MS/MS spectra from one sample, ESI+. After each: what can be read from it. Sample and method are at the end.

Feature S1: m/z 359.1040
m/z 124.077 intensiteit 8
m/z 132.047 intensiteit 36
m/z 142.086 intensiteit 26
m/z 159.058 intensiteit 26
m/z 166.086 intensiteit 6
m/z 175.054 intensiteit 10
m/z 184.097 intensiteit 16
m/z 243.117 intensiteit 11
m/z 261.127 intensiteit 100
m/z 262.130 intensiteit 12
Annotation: [M+H]+ of C11H23N2O7PS, probably Phosphopantetheine, CC(C)(COP(=O)(O)O)C(O)C(=O)NCCC(=O)NCCS. Observed at 34 s.
Peak assignments: 261.127 C11H21N2O3S+ from *CC(C)(C)C(O)C(=O)NCCC(=O)NCCS; 243.117 C9H24O3PS+; 184.097 C9H14NO3+; 175.054 C6H11N2O2S+ from *C(=O)NCCC(=O)NCCS; 166.086 C9H12NO2+; 159.058 C6H11N2OS+; 142.086 C7H12NO2+; 132.047 C5H10NOS+ from *CCC(=O)NCCS
Structure candidates for C11H23N2O7PS [M+H]+, most likely first: Phosphopantetheine, CC(C)(COP(=O)(O)O)C(O)C(=O)NCCC(=O)NCCS 0.78; something else 0.22

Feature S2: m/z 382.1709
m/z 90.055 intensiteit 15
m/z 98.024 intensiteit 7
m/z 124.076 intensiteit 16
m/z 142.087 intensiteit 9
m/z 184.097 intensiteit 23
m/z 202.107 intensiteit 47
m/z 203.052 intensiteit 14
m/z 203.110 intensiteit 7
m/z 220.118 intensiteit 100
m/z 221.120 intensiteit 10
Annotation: Tentatively CC(C)(COC1OC(CO)C(O)C(O)C1O)C(O)C(=O)NCCC(=O)O or a related isomer (C15H27NO10, [M+H]+). Observed at 42 s.
Peak assignments: 220.118 C9H18NO5+; 202.107 C9H16NO4+; 184.097 C9H14NO3+; 142.087 C7H12NO2+; 124.076 C7H10NO+; 98.024 C4H4NO2+; 90.055 C3H8NO2+
Structure candidates for C15H27NO10 [M+H]+, most likely first: CC(C)(COC1OC(CO)C(O)C(O)C1O)C(O)C(=O)NCCC(=O)O 0.24; something else 0.76

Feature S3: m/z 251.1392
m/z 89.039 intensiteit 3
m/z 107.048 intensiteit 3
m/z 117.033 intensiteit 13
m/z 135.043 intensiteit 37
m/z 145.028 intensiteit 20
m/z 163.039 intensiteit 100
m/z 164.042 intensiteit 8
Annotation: [M+H]+ of C13H18N2O3, probably Caffeoyl putrescin, NCCCCNC(=O)C=Cc1ccc(O)c(O)c1. Observed at 45 s.
Peak assignments: 163.039 C9H7O3+ caffeoyl acylium; 135.043 C8H7O2+ from *C=Cc1ccc(O)c(O)c1; 117.033 C8H5O+
Structure candidates for C13H18N2O3 [M+H]+, most likely first: Caffeoyl putrescin, NCCCCNC(=O)C=Cc1ccc(O)c(O)c1 0.88; something else 0.12

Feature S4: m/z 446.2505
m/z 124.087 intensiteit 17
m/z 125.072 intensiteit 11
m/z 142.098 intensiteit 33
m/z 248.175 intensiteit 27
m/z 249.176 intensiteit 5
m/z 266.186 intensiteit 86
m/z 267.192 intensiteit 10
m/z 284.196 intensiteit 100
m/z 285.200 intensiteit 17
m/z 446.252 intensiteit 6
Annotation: C20H36N3O8+; most likely C20H35N3O8 as [M+H]+. No structure assigned. Observed at 48 s.
Peak assignments: 446.252 precursor; 284.196 C14H26N3O3+; 266.186 C14H24N3O2+; 248.175 C14H22N3O+; 142.098 C6H12N3O+; 125.072 C6H9N2O+; 124.087 C6H10N3+

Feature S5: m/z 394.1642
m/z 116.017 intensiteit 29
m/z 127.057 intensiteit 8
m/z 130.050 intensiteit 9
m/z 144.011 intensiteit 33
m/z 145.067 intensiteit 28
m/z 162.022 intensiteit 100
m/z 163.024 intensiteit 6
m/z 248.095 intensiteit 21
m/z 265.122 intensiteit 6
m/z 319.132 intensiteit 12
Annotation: Tentatively CCCC(O)CSCC(NC(=O)CCC(N)C(=O)O)C(=O)NCC(=O)O or a related isomer (C15H27N3O7S, [M+H]+). Observed at 57 s.
Peak assignments: 319.132 C13H23N2O5S+ (loss of C2H5NO2); 265.122 C10H21N2O4S+; 248.095 C10H18NO4S+; 162.022 C5H8NO3S+; 145.067 C7H13OS+; 144.011 C5H6NO2S+; 130.050 C5H8NO3+; 127.057 C7H11S+; 116.017 C4H6NOS+
Structure candidates for C15H27N3O7S [M+H]+, most likely first: NC(CCC(=O)NC(CSCCCCCO)C(=O)NCC(=O)O)C(=O)O 0.09; CC(C)(CCO)SCC(NC(=O)CCC(N)C(=O)O)C(=O)NCC(=O)O 0.09; CCCC(O)CSCC(NC(=O)CCC(N)C(=O)O)C(=O)NCC(=O)O 0.05; something else 0.77

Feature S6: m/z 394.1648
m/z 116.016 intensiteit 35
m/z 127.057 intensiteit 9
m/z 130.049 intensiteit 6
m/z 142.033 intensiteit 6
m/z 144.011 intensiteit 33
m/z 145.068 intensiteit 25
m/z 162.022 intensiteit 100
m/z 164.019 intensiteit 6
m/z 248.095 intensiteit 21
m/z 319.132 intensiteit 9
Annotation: Tentatively CCCC(O)CSCC(NC(=O)CCC(N)C(=O)O)C(=O)NCC(=O)O or a related isomer (C15H27N3O7S, [M+H]+). Observed at 58 s.
Peak assignments: 319.132 C13H23N2O5S+ (loss of C2H5NO2); 248.095 C10H18NO4S+; 164.019 C4H6NO6+; 162.022 C5H8NO3S+; 145.068 C7H13OS+; 144.011 C5H6NO2S+; 142.033 C6H8NOS+; 130.049 C5H8NO3+; 127.057 C7H11S+; 116.016 C4H6NOS+
Structure candidates for C15H27N3O7S [M+H]+, most likely first: NC(CCC(=O)NC(CSCCCCCO)C(=O)NCC(=O)O)C(=O)O 0.09; CC(C)(CCO)SCC(NC(=O)CCC(N)C(=O)O)C(=O)NCC(=O)O 0.09; CCCC(O)CSCC(NC(=O)CCC(N)C(=O)O)C(=O)NCC(=O)O 0.05; something else 0.77

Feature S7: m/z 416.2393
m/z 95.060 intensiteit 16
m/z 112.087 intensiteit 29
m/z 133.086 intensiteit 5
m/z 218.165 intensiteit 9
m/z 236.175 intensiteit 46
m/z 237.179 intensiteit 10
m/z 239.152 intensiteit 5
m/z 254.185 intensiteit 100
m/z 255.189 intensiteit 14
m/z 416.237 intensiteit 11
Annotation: C19H34N3O7+; most likely C19H33N3O7 as [M+H]+. No structure assigned. Observed at 61 s.
Peak assignments: 416.237 precursor; 254.185 C13H24N3O2+; 236.175 C13H22N3O+; 218.165 C13H20N3+; 133.086 C6H13O3+; 112.087 C5H10N3+; 95.060 C5H7N2+

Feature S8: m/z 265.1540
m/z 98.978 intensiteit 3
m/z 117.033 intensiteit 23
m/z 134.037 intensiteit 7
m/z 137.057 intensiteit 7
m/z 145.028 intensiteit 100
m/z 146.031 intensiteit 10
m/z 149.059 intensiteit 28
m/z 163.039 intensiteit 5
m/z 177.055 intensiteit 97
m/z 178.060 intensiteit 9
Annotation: [M+H]+ of C14H20N2O3; best candidate, uncertain: Feruloylputrescine, COc1cc(C=CC(=O)NCCCCN)ccc1O. Observed at 63 s.
Peak assignments: 177.055 C10H9O3+ (loss of C4H12N2); 163.039 C9H7O3+; 149.059 C9H9O2+; 145.028 C9H5O2+; 117.033 C8H5O+
Structure candidates for C14H20N2O3 [M+H]+, most likely first: Feruloylputrescine, COc1cc(C=CC(=O)NCCCCN)ccc1O 0.60; something else 0.40

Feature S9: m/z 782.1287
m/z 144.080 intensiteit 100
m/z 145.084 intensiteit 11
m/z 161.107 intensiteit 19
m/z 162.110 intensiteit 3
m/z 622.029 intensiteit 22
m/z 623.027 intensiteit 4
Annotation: Low-mass fragments fit 161.107 C10H13N2+, 144.080 C10H10N+. Formula: undetermined. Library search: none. Observed at 72 s.

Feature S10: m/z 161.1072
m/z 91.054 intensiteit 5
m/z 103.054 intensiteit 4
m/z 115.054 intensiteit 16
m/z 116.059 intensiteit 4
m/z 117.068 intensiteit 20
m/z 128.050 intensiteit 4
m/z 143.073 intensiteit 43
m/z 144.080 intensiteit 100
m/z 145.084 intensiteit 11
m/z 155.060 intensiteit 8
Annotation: [M+H]+ of C10H12N2, probably Tryptamine, NCCc1c[nH]c2ccccc12. Observed at 73 s.
Peak assignments: 144.080 C10H10N+ (loss of NH3); 143.073 C10H9N+•; 115.054 C9H7+ (loss of CH6N2); 103.054 C8H7+ (loss of C2H6N2); 91.054 C7H7+ (loss of C3H6N2)
Structure candidates for C10H12N2 [M+H]+, most likely first: Tryptamine, NCCc1c[nH]c2ccccc12 0.83; something else 0.17

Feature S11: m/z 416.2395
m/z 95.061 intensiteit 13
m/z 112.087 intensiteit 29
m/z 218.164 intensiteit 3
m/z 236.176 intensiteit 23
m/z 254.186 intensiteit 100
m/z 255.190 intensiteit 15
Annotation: C19H34N3O7+; most likely C19H33N3O7 as [M+H]+. No structure assigned. Observed at 79 s.
Peak assignments: 254.186 C13H24N3O2+; 236.176 C13H22N3O+; 112.087 C5H10N3+; 95.061 C5H7N2+

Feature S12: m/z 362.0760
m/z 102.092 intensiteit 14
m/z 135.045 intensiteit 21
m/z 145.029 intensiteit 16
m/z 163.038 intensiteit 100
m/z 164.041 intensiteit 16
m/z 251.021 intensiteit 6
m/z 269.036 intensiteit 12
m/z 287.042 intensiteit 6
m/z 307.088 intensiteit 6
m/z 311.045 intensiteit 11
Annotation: Formula: undetermined. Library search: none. Observed at 80 s.

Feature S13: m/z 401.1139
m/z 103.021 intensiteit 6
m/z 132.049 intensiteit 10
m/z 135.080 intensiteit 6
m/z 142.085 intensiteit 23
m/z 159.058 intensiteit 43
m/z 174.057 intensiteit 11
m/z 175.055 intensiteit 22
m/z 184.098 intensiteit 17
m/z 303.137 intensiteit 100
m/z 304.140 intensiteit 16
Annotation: [M+H]+ of C13H25N2O8PS; best candidate, uncertain: S-acetylphosphopantotheine, CC(=O)SCCNC(=O)CCNC(=O)C(O)C(C)(C)COP(=O)(O)O. Observed at 81 s.
Peak assignments: 303.137 C13H23N2O4S+ (loss of H3PO4); 184.098 C12H12N2+•; 142.085 C7H12NO2+; 135.080 C9H11O+; 103.021 C4H7OS+
Structure candidates for C13H25N2O8PS [M+H]+, most likely first: S-acetylphosphopantotheine, CC(=O)SCCNC(=O)CCNC(=O)C(O)C(C)(C)COP(=O)(O)O 0.69; something else 0.31

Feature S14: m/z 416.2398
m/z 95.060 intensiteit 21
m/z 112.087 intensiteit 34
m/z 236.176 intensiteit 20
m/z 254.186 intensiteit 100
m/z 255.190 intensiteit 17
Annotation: C19H34N3O7+; most likely C19H33N3O7 as [M+H]+. No structure assigned. Observed at 82 s.
Peak assignments: 254.186 C13H24N3O2+; 236.176 C13H22N3O+; 112.087 C5H10N3+; 95.060 C5H7N2+

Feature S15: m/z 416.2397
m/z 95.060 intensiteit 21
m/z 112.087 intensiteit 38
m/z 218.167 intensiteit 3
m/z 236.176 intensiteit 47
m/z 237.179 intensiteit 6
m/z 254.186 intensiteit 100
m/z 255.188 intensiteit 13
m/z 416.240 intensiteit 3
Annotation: C19H34N3O7+; most likely C19H33N3O7 as [M+H]+. No structure assigned. Observed at 84 s.
Peak assignments: 416.240 precursor; 254.186 C13H24N3O2+; 236.176 C13H22N3O+; 112.087 C5H10N3+; 95.060 C5H7N2+

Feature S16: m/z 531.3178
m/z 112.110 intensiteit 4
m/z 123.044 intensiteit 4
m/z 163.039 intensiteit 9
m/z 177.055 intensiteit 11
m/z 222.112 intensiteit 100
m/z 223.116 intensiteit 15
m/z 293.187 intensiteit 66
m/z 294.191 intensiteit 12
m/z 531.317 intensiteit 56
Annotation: [M+H]+ of C28H42N4O6, probably Kukoamine A, O=C(CCc1ccc(O)c(O)c1)NCCCNCCCCNCCCNC(=O)CCc1ccc(O)c(O)c1. Likely class: Phenols. Observed at 106 s.
Peak assignments: 531.317 precursor; 293.187 C16H25N2O3+ from *CCCCNCCCNC(=O)CCc1ccc(O)c(O)c1; 222.112 C12H16NO3+ from *CCCNC(=O)CCc1ccc(O)c(O)c1; 177.055 C10H9O3+; 163.039 C9H7O3+; 123.044 C7H7O2+ from *Cc1ccc(O)c(O)c1
Structure candidates for C28H42N4O6 [M+H]+, most likely first: Kukoamine A, O=C(CCc1ccc(O)c(O)c1)NCCCNCCCCNCCCNC(=O)CCc1ccc(O)c(O)c1 0.82; Kukoamine B, NCCCN(CCCCNCCCNC(=O)CCc1ccc(O)c(O)c1)C(=O)CCc1ccc(O)c(O)c1 0.14; something else 0.04

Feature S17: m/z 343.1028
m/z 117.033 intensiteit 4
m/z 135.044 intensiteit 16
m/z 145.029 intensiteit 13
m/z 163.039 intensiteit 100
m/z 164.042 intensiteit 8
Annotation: Tentatively Caffeic acid hexoside, O=C(C=Cc1ccc(O)c(O)c1)OC1OC(CO)C(O)C(O)C1O or a related isomer (C15H18O9, [M+H]+). Likely class: Cinnamic acids and derivatives. Observed at 106 s.
Peak assignments: 163.039 C9H7O3+; 145.029 C9H5O2+; 135.044 C8H7O2+; 117.033 C8H5O+
Structure candidates for C15H18O9 [M+H]+, most likely first: Caffeic acid hexoside, O=C(C=Cc1ccc(O)c(O)c1)OC1OC(CO)C(O)C(O)C1O 0.60; Caffeic acid 3-glucoside, O=C(O)C=Cc1ccc(O)c(OC2OC(CO)C(O)C(O)C2O)c1 0.04; something else 0.36

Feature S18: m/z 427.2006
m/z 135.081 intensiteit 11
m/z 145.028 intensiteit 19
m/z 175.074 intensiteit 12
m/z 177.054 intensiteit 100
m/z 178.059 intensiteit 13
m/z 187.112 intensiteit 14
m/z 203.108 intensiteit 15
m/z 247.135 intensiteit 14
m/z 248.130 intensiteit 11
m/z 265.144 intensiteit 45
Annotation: Low-mass fragments fit 135.081 C9H11O+. Formula: undetermined. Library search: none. Observed at 114 s.

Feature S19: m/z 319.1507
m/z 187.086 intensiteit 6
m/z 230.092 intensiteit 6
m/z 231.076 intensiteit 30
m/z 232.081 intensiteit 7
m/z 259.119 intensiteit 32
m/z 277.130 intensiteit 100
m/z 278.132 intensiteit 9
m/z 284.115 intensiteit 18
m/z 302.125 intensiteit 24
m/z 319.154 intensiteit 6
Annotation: Tentative composition C14H19N6O3+. Observed at 118 s.
Peak assignments: 319.154 precursor; 302.125 C14H16N5O3+ (loss of NH3); 284.115 C14H14N5O2+ (loss of H2O + NH3); 277.130 C13H17N4O3+ (loss of CH2N2); 259.119 C13H15N4O2+ (loss of CH4N2O); 231.076 C12H11N2O3+ (loss of C2H8N4); 230.092 C12H12N3O2+ (loss of C2H7N3O); 187.086 C11H11N2O+

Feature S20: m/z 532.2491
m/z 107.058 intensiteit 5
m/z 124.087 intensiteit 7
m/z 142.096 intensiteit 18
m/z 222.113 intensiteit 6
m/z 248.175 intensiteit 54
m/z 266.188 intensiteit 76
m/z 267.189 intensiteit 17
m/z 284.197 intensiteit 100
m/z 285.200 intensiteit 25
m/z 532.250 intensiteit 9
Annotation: Tentative composition C23H38N3O11+. Observed at 166 s.
Peak assignments: 532.250 precursor; 284.197 C14H26N3O3+; 266.188 C16H26O3+•; 248.175 C14H22N3O+; 222.113 C12H16NO3+; 124.087 C6H10N3+

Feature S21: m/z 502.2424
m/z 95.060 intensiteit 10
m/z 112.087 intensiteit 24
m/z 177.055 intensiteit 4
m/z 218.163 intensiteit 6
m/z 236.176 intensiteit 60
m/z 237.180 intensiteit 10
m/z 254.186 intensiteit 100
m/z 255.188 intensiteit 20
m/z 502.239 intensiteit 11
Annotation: Tentative composition C22H36N3O10+. Observed at 174 s.
Peak assignments: 502.239 precursor; 254.186 C13H24N3O2+; 236.176 C13H22N3O+; 112.087 C5H10N3+; 95.060 C5H7N2+

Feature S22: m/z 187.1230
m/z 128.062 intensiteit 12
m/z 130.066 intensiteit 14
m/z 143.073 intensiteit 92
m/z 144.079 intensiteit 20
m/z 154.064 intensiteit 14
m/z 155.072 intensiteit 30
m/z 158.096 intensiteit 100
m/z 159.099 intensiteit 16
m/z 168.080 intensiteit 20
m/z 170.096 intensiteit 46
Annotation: [M+H]+ of C12H14N2; best candidate, uncertain: Tetrahydroharman, CC1NCCc2c1[nH]c1ccccc21. Observed at 176 s.
Peak assignments: 170.096 C12H12N+ (loss of NH3); 158.096 C11H12N+ (loss of CH3N); 155.072 C11H9N+•; 143.073 C10H9N+•; 130.066 C9H8N+ (loss of C3H7N); 128.062 C10H8+•
Structure candidates for C12H14N2 [M+H]+, most likely first: Tetrahydroharman, CC1NCCc2c1[nH]c1ccccc21 0.63; 1-methyl-2,3,4,5-tetrahydro-1H-pyrido[4,3-b]indole, CC1NCCc2[nH]c3ccccc3c21 0.06; something else 0.31

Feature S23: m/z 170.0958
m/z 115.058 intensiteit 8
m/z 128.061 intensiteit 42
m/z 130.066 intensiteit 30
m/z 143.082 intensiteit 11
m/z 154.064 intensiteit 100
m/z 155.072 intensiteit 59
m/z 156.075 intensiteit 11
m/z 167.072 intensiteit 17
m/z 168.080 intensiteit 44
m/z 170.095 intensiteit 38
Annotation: Ion formula C12H12N+; adduct and structure open. This scan alone may not settle the call. Observed at 177 s.

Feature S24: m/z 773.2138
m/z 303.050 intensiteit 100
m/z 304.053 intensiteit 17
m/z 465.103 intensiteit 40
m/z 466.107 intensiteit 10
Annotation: Tentatively CC1OC(OCC2OC(Oc3cc(O)c4c(=O)c(OC5OC(CO)C(O)C(O)C5O)c(-c5ccc(O)c(O)c5)oc4c3)C(O)C(O)C2O)C(O)C(O)C1O or a related isomer (C33H40O21, [M+H]+). Observed at 186 s.
Peak assignments: 465.103 C21H21O12+; 303.050 C15H11O7+

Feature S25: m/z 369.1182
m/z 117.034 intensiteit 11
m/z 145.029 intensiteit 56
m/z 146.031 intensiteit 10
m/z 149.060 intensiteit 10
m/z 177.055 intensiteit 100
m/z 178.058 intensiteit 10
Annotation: [M+H]+ of C17H20O9; best candidate, uncertain: 3-O-Feruloylquinic acid, COc1cc(C=CC(=O)OC2CC(O)(C(=O)O)CC(O)C2O)ccc1O. Observed at 204 s.
Peak assignments: 177.055 C10H9O3+; 149.060 C9H9O2+; 145.029 C9H5O2+; 117.034 C8H5O+
Structure candidates for C17H20O9 [M+H]+, most likely first: 3-O-Feruloylquinic acid, COc1cc(C=CC(=O)OC2CC(O)(C(=O)O)CC(O)C2O)ccc1O 0.68; COc1ccc(C=CC(=O)OC2CC(O)(C(=O)O)CC(O)C2O)cc1O 0.08; 4-Feruloylquinic acid, COc1cc(C=CC(=O)OC2C(O)CC(O)(C(=O)O)CC2O)ccc1O 0.04; something else 0.20

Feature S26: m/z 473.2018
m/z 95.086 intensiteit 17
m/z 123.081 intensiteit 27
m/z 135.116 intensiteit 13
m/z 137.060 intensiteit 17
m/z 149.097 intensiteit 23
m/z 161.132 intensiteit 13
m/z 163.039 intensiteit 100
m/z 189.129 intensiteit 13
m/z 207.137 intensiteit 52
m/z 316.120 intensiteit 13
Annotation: Tentative composition C22H33O11+. This scan alone may not settle the call. Observed at 211 s.
Peak assignments: 207.137 C13H19O2+; 163.039 C9H7O3+; 161.132 C12H17+; 149.097 C10H13O+; 137.060 C8H9O2+; 135.116 C10H15+; 123.081 C8H11O+; 95.086 C7H11+

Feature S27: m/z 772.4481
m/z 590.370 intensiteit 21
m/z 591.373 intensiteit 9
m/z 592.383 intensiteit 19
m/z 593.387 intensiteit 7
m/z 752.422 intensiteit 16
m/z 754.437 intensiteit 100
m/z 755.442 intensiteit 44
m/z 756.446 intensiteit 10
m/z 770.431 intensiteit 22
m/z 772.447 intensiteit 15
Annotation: Tentative composition C39H66NO14+. Observed at 214 s.
Peak assignments: 772.447 precursor; 754.437 C39H64NO13+ (loss of H2O); 592.383 C33H54NO8+; 590.370 C33H52NO8+

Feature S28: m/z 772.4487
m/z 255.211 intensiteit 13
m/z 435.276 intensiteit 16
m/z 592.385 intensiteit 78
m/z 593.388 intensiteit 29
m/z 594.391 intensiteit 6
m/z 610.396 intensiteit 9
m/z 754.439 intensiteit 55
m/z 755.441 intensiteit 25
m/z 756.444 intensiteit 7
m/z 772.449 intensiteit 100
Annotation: C39H66NO14+; most likely C39H65NO14 as [M+H]+. No structure assigned. Observed at 217 s.
Peak assignments: 772.449 precursor; 754.439 C39H64NO13+ (loss of H2O); 610.396 C33H56NO9+; 592.385 C33H54NO8+; 255.211 C19H27+

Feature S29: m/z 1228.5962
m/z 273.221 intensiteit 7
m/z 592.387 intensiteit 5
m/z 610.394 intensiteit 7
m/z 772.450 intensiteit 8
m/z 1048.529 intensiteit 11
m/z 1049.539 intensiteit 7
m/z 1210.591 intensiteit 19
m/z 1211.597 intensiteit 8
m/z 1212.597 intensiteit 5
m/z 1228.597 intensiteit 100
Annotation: C56H94NO28+; most likely C56H93NO28 as [M+H]+. No structure assigned. Observed at 219 s.
Peak assignments: 1228.597 precursor; 1049.539 C47H85O25+; 772.450 C39H66NO14+; 273.221 C19H29O+
Structure candidates for C56H93NO28 [M+H]+, most likely first: CC1C2NCC(COC3OC(CO)C(O)C(O)C3O)CC2(O)OC2CC3C4CCC5CC(OC6OC(CO)C(OC7OC(CO)C(O)C(OC8OCC(O)C(O)C8O)C7OC7OC(CO)C(O)C(O)C7O)C(O)C6O)CCC5(C)C4CCC3(C)C21 0.07; CC1C2C(CC3C4CCC5CC(OC6OC(CO)C(OC7OC(CO)C(O)C(OC8OCC(O)C(O)C8O)C7OC7OC(CO)C(O)C(O)C7O)C(O)C6O)CCC5(C)C4CCC32C)OC12NCC(COC1OC(CO)C(O)C(O)C1O)CC2O (in silico) 0.03; something else 0.90

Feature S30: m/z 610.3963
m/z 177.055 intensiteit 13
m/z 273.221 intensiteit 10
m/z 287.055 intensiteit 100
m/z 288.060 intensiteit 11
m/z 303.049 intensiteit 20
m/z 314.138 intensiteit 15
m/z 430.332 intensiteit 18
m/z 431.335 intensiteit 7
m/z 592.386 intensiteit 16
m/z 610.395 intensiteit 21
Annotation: C33H56NO9+; most likely C33H55NO9 as [M+H]+. No structure assigned. This scan alone may not settle the call. Observed at 219 s.
Peak assignments: 610.395 precursor; 592.386 C33H54NO8+ (loss of H2O); 430.332 C27H44NO3+; 314.138 C18H20NO4+; 303.049 C15H11O7+; 287.055 C15H11O6+; 273.221 C19H29O+; 177.055 C10H9O3+
Structure candidates for C33H55NO9 [M+H]+, most likely first: CC1C2C(CC3C4CCC5CC(OC6OC(CO)C(O)C(O)C6O)CCC5(C)C4CCC32C)OC12NCC(CO)CC2O (in silico) 0.15; CC1C2C(CC3C4CCC5CC(O)CCC5(C)C4CCC32C)OC12NCC(CO)CC2OC1OC(CO)C(O)C(O)C1O (in silico) 0.04; something else 0.81

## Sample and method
Species: Solanum lycopersicum
MS platform: maXis
Preparation in this study: Ethanol-water (19:1) extraction of frozen solid tomato; C18 reverse-phase UHPLC on Bruker maXis Impact, positive ESI, MS and MS/MS.
Run details: organic: yes; setting: Grocery Store; extract: ethanol-water (19:1); method: C18 reverse phase, positive ESI, maXis Impact; material: tomato fruit; strain: cherry tomato; treatment: fresh; time: day 4
Title: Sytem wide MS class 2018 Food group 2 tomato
